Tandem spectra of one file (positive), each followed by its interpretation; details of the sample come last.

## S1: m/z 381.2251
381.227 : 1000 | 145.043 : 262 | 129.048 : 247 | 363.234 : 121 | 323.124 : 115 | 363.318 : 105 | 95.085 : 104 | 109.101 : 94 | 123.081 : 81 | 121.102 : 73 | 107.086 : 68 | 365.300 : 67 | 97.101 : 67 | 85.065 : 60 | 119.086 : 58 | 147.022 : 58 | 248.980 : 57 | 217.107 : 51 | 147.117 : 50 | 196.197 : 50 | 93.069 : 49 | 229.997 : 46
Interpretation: Composition C19H34NaO6+; not identified further. Another ion of the same compound would help confirm this. It comes off at 10.3 min.

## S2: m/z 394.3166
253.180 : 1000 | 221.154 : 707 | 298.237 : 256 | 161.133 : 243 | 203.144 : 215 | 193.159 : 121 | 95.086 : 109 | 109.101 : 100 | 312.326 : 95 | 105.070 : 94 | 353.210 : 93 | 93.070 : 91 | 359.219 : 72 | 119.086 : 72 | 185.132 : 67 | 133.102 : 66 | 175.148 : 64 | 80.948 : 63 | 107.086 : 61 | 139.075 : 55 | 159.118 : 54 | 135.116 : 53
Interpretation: Formula candidates: C20H44NO6+ (score 0.11, explains 58%). By mass alone: 161.133 C12H17+, 159.118 C12H15+, 133.102 C10H13+, 119.086 C9H11+, 109.101 C8H13+, 107.086 C8H11+, 105.070 C8H9+, 95.086 C7H11+, 93.070 C7H9+. It comes off at 10.3 min.

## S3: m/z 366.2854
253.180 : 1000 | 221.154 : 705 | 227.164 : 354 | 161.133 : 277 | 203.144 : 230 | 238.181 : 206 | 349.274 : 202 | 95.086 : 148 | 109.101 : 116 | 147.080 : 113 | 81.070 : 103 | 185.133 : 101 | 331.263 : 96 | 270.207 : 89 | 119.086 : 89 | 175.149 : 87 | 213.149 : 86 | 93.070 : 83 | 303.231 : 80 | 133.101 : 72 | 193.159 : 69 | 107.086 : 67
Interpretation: Best ion formula, uncertain: C18H40NO6+. Another ion of the same compound would help confirm this. It comes off at 10.3 min.
Annotated peaks: 270.207: C15H28NO3+; 253.180: C15H25O3+; 193.159: C13H21O+; 185.133: C14H17+; 175.149: C13H19+; 161.133: C12H17+; 147.080: C10H11O+; 133.101: C10H13+; 119.086: C9H11+; 109.101: C8H13+; 107.086: C8H11+; 95.086: C7H11+; 93.070: C7H9+; 81.070: C6H9+

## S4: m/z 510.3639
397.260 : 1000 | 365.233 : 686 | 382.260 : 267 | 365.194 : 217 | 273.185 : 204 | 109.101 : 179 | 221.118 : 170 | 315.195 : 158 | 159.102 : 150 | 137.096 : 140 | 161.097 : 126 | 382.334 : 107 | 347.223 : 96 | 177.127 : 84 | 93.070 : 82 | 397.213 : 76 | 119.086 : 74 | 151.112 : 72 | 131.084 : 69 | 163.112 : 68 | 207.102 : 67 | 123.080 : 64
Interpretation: By mass alone: 163.112 C11H15O+, 159.102 C8H15O3+, 151.112 C10H15O+, 137.096 C9H13O+, 123.080 C8H11O+, 119.086 C9H11+, 109.101 C8H13+, 93.070 C7H9+. It comes off at 10.4 min.

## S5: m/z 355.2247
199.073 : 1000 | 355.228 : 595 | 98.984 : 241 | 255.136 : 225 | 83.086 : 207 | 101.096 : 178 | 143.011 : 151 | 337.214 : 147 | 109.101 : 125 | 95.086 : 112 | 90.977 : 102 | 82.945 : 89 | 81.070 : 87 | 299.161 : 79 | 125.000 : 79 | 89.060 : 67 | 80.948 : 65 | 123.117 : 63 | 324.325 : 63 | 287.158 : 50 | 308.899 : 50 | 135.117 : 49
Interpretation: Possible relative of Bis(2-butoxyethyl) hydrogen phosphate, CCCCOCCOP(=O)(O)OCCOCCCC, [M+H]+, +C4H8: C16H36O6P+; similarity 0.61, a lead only. Formula candidates: C16H36O6P+ (score 0.75, explains 74%); C21H32NaO3+ (score 0.23, explains 74%). The first would be C16H35O6P as [M+H]+. Assuming C16H36O6P+: assigned ions: 337.214 C16H34O5P+, 255.136 C10H24O5P+, 199.073 C6H16O5P+, 143.011 C2H8O5P+, 135.117 C10H15+, 125.000 C2H6O4P+, 123.117 C9H15+, 109.101 C8H13+, 101.096 C6H13O+, 98.984 H4O4P+, 95.086 C7H11+, 89.060 C4H9O2+, 83.086 C6H11+, 81.070 C6H9+. Losses from the precursor: H2O to 337.214. It comes off at 10.4 min.

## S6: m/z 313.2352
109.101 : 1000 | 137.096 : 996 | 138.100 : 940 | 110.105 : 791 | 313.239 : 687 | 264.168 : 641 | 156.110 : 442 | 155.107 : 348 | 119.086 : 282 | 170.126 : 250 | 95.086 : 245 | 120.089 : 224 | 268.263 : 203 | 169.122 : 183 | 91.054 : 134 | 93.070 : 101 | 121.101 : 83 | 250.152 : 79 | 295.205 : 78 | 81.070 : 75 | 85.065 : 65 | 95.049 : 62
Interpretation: By mass alone: 109.101 C8H13+, 95.086 C7H11+, 95.049 C6H7O+, 93.070 C7H9+, 91.054 C7H7+, 85.065 C5H9O+, 81.070 C6H9+. It comes off at 10.5 min.

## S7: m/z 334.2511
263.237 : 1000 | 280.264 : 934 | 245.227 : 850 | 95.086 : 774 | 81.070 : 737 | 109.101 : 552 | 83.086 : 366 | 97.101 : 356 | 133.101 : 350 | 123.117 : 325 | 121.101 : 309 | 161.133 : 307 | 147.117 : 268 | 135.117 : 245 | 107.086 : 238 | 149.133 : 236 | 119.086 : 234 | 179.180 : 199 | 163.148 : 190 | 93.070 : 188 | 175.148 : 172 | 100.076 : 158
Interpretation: By mass alone: 161.133 C12H17+, 149.133 C11H17+, 147.117 C11H15+, 135.117 C10H15+, 133.101 C10H13+, 123.117 C9H15+, 121.101 C9H13+, 119.086 C9H11+, 109.101 C8H13+, 107.086 C8H11+, 100.076 C5H10NO+, 97.101 C7H13+, 95.086 C7H11+, 93.070 C7H9+, 83.086 C6H11+, 81.070 C6H9+. It comes off at 10.5 min.

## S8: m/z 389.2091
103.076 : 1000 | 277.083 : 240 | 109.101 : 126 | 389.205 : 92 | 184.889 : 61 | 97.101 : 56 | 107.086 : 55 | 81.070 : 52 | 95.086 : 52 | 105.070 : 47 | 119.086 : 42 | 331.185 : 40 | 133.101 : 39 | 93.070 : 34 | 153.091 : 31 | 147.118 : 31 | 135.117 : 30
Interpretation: Ion C21H34KO4+, likely [M+K]+ of C21H34O4; structure open. This scan alone may not settle the call. It comes off at 10.5 min.
Annotated peaks: 277.083: C13H18KO4+; 119.086: C9H11+; 109.101: C8H13+; 107.086: C8H11+; 105.070: C8H9+; 103.076: C5H11O2+; 97.101: C7H13+; 95.086: C7H11+; 81.070: C6H9+

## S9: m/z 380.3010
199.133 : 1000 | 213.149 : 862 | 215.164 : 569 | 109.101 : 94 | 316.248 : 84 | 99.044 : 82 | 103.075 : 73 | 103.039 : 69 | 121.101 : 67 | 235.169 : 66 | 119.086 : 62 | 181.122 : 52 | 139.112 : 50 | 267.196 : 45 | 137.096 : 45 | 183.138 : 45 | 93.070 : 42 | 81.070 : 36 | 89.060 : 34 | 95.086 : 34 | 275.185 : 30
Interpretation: Ion C19H42NO6+, likely [M+NH4]+ of C19H38O6; structure open. Much of the strong signal is not assigned to this ion. It comes off at 10.5 min.

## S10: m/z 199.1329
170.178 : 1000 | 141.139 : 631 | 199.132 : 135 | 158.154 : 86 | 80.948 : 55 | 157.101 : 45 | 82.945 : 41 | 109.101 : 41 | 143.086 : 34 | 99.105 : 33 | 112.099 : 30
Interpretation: Composition C11H19O3+; not identified further. This scan alone may not settle the call. Much of the strong signal is not assigned to this ion. It comes off at 10.6 min.

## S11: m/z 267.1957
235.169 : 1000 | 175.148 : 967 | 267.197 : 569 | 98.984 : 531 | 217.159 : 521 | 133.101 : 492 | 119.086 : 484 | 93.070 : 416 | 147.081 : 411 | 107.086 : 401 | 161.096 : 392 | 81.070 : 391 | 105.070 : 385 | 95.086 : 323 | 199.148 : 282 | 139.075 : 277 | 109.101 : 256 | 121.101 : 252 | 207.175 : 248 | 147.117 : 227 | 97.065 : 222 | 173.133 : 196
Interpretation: Ion C16H27O3+, likely [M+H]+ of C16H26O3; structure open. It comes off at 10.6 min.
Annotated peaks: 267.197: precursor; 235.169: C15H23O2+; 217.159: C15H21O+; 207.175: C14H23O+; 199.148: C15H19+; 175.148: C13H19+; 173.133: C13H17+; 147.117: C11H15+; 139.075: C8H11O2+; 133.101: C10H13+; 121.101: C9H13+; 119.086: C9H11+; 109.101: C8H13+; 107.086: C8H11+; 105.070: C8H9+; 97.065: C6H9O+; 95.086: C7H11+; 93.070: C7H9+; 81.070: C6H9+

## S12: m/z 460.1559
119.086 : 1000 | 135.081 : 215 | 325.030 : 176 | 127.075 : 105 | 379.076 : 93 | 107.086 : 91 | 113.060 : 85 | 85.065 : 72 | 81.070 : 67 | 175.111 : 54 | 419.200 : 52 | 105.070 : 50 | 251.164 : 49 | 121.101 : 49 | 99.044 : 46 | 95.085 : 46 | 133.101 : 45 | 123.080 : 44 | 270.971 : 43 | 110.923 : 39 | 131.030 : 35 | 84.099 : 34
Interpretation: By mass alone: 135.081 C9H11O+, 127.075 C7H11O2+, 119.086 C9H11+, 113.060 C6H9O2+, 107.086 C8H11+, 105.070 C8H9+, 85.065 C5H9O+, 81.070 C6H9+. It comes off at 10.6 min.

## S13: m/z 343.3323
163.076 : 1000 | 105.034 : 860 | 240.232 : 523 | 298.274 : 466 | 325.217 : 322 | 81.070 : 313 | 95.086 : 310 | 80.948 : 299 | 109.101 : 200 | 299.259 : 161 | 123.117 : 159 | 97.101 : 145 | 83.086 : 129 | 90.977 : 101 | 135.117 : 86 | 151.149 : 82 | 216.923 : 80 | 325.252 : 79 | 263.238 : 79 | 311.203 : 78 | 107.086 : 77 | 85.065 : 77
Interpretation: Formula candidates: C20H43N2O2+ (score 0.40, explains 66%). Losses from the precursor: C2H7N to 298.274. By mass alone: 135.117 C10H15+, 123.117 C9H15+, 109.101 C8H13+, 107.086 C8H11+, 97.101 C7H13+, 95.086 C7H11+, 85.065 C5H9O+, 83.086 C6H11+, 81.070 C6H9+. It comes off at 10.6 min.

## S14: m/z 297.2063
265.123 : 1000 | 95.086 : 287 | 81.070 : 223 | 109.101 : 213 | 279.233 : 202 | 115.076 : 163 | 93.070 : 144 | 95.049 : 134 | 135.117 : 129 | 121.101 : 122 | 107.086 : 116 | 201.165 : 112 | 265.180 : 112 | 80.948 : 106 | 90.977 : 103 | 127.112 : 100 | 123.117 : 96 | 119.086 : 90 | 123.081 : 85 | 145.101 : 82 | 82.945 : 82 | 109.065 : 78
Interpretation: Best ion formula, uncertain: C17H29O4+. It comes off at 10.7 min.
Annotated peaks: 265.180: C16H25O3+; 201.165: C15H21+; 145.101: C11H13+; 135.117: C10H15+; 127.112: C8H15O+; 123.117: C9H15+; 123.081: C8H11O+; 121.101: C9H13+; 119.086: C9H11+; 115.076: C6H11O2+; 109.101: C8H13+; 109.065: C7H9O+; 107.086: C8H11+; 95.086: C7H11+; 95.049: C6H7O+; 93.070: C7H9+; 81.070: C6H9+

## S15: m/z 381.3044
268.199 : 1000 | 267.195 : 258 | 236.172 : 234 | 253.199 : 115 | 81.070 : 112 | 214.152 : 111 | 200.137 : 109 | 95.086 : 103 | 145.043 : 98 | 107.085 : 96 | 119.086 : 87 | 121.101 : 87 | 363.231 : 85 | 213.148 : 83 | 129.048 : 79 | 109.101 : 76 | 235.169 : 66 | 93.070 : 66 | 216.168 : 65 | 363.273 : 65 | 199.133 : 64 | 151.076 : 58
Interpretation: Best ion formula, uncertain: C19H42NO6+. The selected precursor is its M+1 isotope peak. It comes off at 10.7 min.

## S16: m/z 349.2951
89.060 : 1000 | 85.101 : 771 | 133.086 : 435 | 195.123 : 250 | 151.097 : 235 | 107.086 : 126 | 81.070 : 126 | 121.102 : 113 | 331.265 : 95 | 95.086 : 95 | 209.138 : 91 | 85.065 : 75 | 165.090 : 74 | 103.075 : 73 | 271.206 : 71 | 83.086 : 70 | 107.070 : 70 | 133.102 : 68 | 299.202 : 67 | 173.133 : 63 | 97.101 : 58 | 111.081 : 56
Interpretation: [M+H]+ of C19H40O5; a weak lead is 2-[2-[2-(2-undecoxyethoxy)ethoxy]ethoxy]ethanol, CCCCCCCCCCCOCCOCCOCCOCCO or something close to it. Likely class: Organooxygen compounds. It comes off at 10.7 min.
Annotated peaks: 209.138: C9H21O5+; 195.123: C8H19O5+; 173.133: C13H17+; 151.097: C6H15O4+; 133.102: C10H13+; 121.102: C9H13+; 111.081: C7H11O+; 107.086: C8H11+; 107.070: C4H11O3+; 103.075: C5H11O2+; 97.101: C7H13+; 95.086: C7H11+; 85.101: C6H13+; 85.065: C5H9O+; 83.086: C6H11+; 81.070: C6H9+
Candidates for C19H40O5 [M+H]+, with the chance of each: 52% 2-[2-[2-(2-undecoxyethoxy)ethoxy]ethoxy]ethanol, CCCCCCCCCCCOCCOCCOCCOCCO; 5% 2-[2-[2-[2-(3-methyldecoxy)ethoxy]ethoxy]ethoxy]ethanol, CCCCCCCC(C)CCOCCOCCOCCOCCO; 43% none of these

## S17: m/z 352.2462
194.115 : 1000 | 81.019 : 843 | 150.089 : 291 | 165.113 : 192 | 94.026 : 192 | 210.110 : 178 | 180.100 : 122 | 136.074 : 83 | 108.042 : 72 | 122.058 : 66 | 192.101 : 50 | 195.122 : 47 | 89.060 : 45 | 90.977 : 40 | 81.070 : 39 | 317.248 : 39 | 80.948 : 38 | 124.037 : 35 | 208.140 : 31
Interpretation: Ion C18H35NNaO4+, likely [M+Na]+ of C18H35NO4; structure open. It comes off at 10.8 min.
Annotated peaks: 210.110: C9H17NNaO3+; 194.115: C9H17NNaO2+; 180.100: C8H15NNaO2+; 165.113: C7H17O4+; 150.089: C7H13NNaO+; 136.074: C6H11NNaO+; 122.058: C5H9NNaO+; 108.042: C4H7NNaO+; 94.026: C3H5NNaO+; 81.019: CH5O4+
Candidates for C18H35NO4 [M+Na]+, with the chance of each: 19% CCCCCCCCC1OOC(CCCCCCCC(N)=O)O1 (in silico); 81% none of these

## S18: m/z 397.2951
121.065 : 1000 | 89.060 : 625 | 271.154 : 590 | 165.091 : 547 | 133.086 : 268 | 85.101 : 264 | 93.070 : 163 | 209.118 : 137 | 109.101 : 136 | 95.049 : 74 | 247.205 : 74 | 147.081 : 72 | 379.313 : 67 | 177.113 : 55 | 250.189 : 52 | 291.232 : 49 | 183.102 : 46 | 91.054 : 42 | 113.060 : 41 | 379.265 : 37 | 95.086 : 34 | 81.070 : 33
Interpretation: [M+H]+ of C23H40O5; a weak lead is nonoxynol 4, CCCCCCCCCc1ccc(OCCOCCOCCOCCO)cc1 or something close to it. It comes off at 10.8 min.
Annotated peaks: 291.232: C19H31O2+; 271.154: C14H23O5+; 247.205: C17H27O+; 209.118: C12H17O3+; 183.102: C10H15O3+; 165.091: C10H13O2+; 147.081: C10H11O+; 121.065: C8H9O+; 113.060: C6H9O2+; 109.101: C8H13+; 95.049: C6H7O+; 93.070: C7H9+; 91.054: C7H7+; 85.101: C6H13+
Candidates for C23H40O5 [M+H]+, with the chance of each: 25% CCCCCCC(C)(C)c1ccc(OCCOCCOCCOCCO)cc1; 19% nonoxynol 4, CCCCCCCCCc1ccc(OCCOCCOCCOCCO)cc1; 56% none of these

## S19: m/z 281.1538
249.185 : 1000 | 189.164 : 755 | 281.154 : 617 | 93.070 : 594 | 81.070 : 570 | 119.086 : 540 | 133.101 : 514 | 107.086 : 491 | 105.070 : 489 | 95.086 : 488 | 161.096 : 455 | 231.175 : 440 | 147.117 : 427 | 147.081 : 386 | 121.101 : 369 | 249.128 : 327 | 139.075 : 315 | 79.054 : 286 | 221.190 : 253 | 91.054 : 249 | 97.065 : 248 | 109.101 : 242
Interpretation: Composition C19H21O2+; not identified further. It comes off at 10.8 min.
Annotated peaks: 281.154: precursor; 249.128: C18H17O+; 161.096: C11H13O+; 147.117: C11H15+; 147.081: C10H11O+; 139.075: C8H11O2+; 133.101: C10H13+; 121.101: C9H13+; 119.086: C9H11+; 109.101: C8H13+; 107.086: C8H11+; 105.070: C8H9+; 97.065: C6H9O+; 95.086: C7H11+; 93.070: C7H9+; 91.054: C7H7+; 81.070: C6H9+; 79.054: C6H7+

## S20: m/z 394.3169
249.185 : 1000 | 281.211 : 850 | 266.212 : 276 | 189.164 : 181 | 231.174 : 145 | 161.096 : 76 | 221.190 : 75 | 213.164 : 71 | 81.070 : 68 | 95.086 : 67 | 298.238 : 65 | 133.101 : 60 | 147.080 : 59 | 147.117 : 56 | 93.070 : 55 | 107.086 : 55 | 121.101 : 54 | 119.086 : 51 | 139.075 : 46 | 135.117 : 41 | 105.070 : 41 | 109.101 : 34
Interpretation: Composition C20H44NO6+; not identified further. This scan alone may not settle the call. Much of the strong signal is not assigned to this ion. It comes off at 10.8 min.

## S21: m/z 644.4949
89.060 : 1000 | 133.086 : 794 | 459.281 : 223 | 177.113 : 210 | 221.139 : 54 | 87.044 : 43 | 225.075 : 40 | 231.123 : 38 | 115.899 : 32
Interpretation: Ion C32H70NO11+, likely [M+NH4]+ of C32H66O11; structure open. Likely class: Organooxygen compounds. It comes off at 10.9 min.
Annotated peaks: 459.281: C20H43O11+; 221.139: C10H21O5+; 177.113: C8H17O4+; 133.086: C6H13O3+; 89.060: C4H9O2+; 87.044: C4H7O2+
Candidates for C32H66O11 [M+NH4]+, with the chance of each: 37% CCCCCCCCCCCCOCCOCCOCCOCCOCCOCCOCCOCCOCCOCCO; 6% CC(C)CC(C)CC(CC(C)C)OCCOCCOCCOCCOCCOCCOCCOCCOCCOCCO; 4% CCCCCCCCCCC(C)OCCOCCOCCOCCOCCOCCOCCOCCOCCOCCO (in silico); 53% none of these

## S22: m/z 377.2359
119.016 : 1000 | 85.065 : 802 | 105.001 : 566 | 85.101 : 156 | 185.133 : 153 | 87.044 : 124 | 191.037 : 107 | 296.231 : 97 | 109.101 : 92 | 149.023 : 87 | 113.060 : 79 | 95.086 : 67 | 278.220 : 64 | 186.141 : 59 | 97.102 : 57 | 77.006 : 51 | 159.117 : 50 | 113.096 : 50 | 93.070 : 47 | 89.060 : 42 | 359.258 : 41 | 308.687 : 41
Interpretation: Ion C19H37O5S+, likely [M+H]+ of C19H36O5S; structure open. This scan alone may not settle the call. It comes off at 10.9 min.
Annotated peaks: 191.037: C7H11O4S+; 185.133: C14H17+; 159.117: C12H15+; 119.016: C4H7O2S+; 113.096: C7H13O+; 113.060: C6H9O2+; 109.101: C8H13+; 105.001: C3H5O2S+; 97.102: C7H13+; 95.086: C7H11+; 93.070: C7H9+; 87.044: C4H7O2+; 85.101: C6H13+; 85.065: C5H9O+; 77.006: C2H5OS+

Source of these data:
Source given for the study: environmental samples
Instrument: Q Exactive
Study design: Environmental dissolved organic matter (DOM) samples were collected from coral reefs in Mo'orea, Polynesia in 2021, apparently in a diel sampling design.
Material: reef water dissolved organic matter
Setting: coral reef
Dataset: Moorea2021 Diel PearlJam Recharge
